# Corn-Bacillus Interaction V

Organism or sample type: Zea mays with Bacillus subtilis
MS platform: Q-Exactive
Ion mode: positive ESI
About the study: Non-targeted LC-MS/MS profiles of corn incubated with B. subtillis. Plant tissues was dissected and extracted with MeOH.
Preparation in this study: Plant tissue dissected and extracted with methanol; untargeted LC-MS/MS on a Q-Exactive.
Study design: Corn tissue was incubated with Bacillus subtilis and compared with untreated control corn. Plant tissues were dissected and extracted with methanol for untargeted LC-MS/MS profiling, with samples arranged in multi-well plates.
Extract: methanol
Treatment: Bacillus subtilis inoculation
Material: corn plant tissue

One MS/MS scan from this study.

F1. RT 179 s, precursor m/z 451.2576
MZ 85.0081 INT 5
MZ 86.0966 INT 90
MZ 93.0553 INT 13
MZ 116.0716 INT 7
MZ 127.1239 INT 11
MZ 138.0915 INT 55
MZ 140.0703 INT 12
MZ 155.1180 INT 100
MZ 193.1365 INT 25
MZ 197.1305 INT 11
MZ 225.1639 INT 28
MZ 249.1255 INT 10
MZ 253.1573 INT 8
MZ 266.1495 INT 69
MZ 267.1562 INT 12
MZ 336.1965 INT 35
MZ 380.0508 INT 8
Small ions: 155.1180 C8H15N2O+, 138.0915 C8H12NO+, 127.1239 C7H15N2+, 93.0553 C3H9O3+, 86.0966 C5H12N+.
